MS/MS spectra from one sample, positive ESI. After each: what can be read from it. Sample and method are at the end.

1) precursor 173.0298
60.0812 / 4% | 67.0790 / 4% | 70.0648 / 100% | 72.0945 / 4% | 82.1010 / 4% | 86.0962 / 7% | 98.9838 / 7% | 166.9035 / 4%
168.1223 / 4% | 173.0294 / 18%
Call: Unknown. Elutes at 8.3 min. Energy setting: 35.

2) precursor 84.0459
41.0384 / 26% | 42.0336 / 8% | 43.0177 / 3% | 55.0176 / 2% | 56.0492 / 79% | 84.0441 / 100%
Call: Low-mass fragments fit 56.0492 C3H6N+, 42.0336 C2H4N+, 41.0384 C3H5+. Elutes at 8.5 min. Energy setting: 35.

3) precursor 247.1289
69.0696 / 8% <C5H9+> | 70.0284 / 5% <C3H4NO+> | 86.0961 / 84% <C5H12N+> | 88.0390 / 53% <C3H6NO2+> | 110.0232 / 9% <C5H4NO2+> | 113.1069 / 9% <C6H13N2+> | 124.0865 / 100% | 132.1015 / 26% <C6H14NO2+>
141.1018 / 10% <C7H13N2O+> | 201.1230 / 8% <C9H17N2O3+ loss of CH2O2>
Call: The ion is C10H19N2O5+. Likely class: Carboxylic acids and derivatives. Elutes at 8.5 min. Energy setting: 35.

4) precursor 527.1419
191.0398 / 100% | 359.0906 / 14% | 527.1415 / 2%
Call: Candidate ion formulas, none certain: C25H27N4O5S2+ (100% of fragment height). Elutes at 8.5 min. Energy setting: 35.

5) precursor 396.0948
89.0595 / 22% <C4H9O2+> | 125.0443 / 24% <C3H9O5+> | 126.0116 / 72% <C4H4N3S+> | 147.9936 / 66% <C4H3N3NaS+> | 191.0399 / 31% <C4H7N4O5+> | 249.0406 / 34% <C8H10N4NaO2S+> | 267.0153 / 100% <C7H8N4NaO4S+> | 277.0359 / 29% <C9H10N4NaO3S+>
353.0522 / 30% <C11H14N4NaO6S+ loss of C2H5N> | 396.0932 / 64% <C13H19N5NaO6S+ precursor>
Call: Tentatively CC(N)C(NC(=O)C(=NOC(C)(C)C(=O)O)c1csc(N)n1)C(=O)O or a related isomer (C13H19N5O6S, [M+Na]+). Likely class: Carboxylic acids and derivatives. Elutes at 8.6 min. Energy setting: 35.
Ranked candidates for C13H19N5O6S [M+Na]+: CC(N)C(NC(=O)C(=NOC(C)(C)C(=O)O)c1csc(N)n1)C(=O)O, p=41%; not listed, p=59%

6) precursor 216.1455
42.0336 / 8% <C2H4N+> | 55.0289 / 5% <C2H3N2+> | 59.0602 / 5% <C2H7N2+> | 70.0648 / 24% <C4H8N+> | 72.0805 / 95% <C4H10N+> | 74.9610 / 5% | 97.0757 / 27% <C5H9N2+> | 113.1069 / 100% <C6H13N2+>
114.1022 / 60% <C5H12N3+> | 139.0860 / 4% <C7H11N2O+ loss of CH7N3O>
Call: Ion C8H18N5O2+, likely [M+H]+ of C8H17N5O2; structure open. Elutes at 9.0 min. Energy setting: 35.

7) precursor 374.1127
99.0549 / 13% <C4H7N2O+> | 126.0116 / 25% <C4H4N3S+> | 154.0428 / 14% <C6H8N3S+> | 166.0428 / 16% <C7H8N3S+> | 182.0378 / 5% <C7H8N3OS+> | 194.0377 / 13% <C8H8N3OS+> | 209.0485 / 6% <C8H9N4OS+> | 211.0642 / 22% <C8H11N4OS+>
255.0540 / 100% <C9H11N4O3S+> | 270.0648 / 7% <C9H12N5O3S+>
Call: Tentatively CC(N)C(NC(=O)C(=NOC(C)(C)C(=O)O)c1csc(N)n1)C(=O)O or a related isomer (C13H19N5O6S, [M+H]+). Likely class: Carboxylic acids and derivatives. Elutes at 9.1 min. Energy setting: 35.
Ranked candidates for C13H19N5O6S [M+H]+: CC(N)C(NC(=O)C(=NOC(C)(C)C(=O)O)c1csc(N)n1)C(=O)O, p=39%; not listed, p=61%

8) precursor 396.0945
109.0259 / 27% <C4H6NaO2+> | 125.0447 / 22% | 126.0120 / 75% <C4H4N3S+> | 147.9939 / 59% <C4H3N3NaS+> | 249.0418 / 28% | 267.0158 / 100% <C7H8N4NaO4S+> | 277.0365 / 32% <C9H10N4NaO3S+> | 310.0583 / 22% <C11H15N2NaO5S+•>
353.0523 / 32% <C11H14N4NaO6S+ loss of C2H5N> | 396.0946 / 65% <C13H19N5NaO6S+ precursor>
Call: Tentatively CC(N)C(NC(=O)C(=NOC(C)(C)C(=O)O)c1csc(N)n1)C(=O)O or a related isomer (C13H19N5O6S, [M+Na]+). Likely class: Carboxylic acids and derivatives. Elutes at 9.1 min. Energy setting: 35.
Ranked candidates for C13H19N5O6S [M+Na]+: CC(N)C(NC(=O)C(=NOC(C)(C)C(=O)O)c1csc(N)n1)C(=O)O, p=43%; not listed, p=57%

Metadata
Source: Homo sapiens
MS platform: Thermo Orbitrap Fusion Lumos Tribrid
Material: bone marrow serum
Method: HILIC positive
Treatment: CD19 CAR T cell therapy
Time: day 28 after CAR T infusion
Clinical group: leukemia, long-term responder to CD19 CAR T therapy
Sample metadata: sample source: Bone marrow serum
Study: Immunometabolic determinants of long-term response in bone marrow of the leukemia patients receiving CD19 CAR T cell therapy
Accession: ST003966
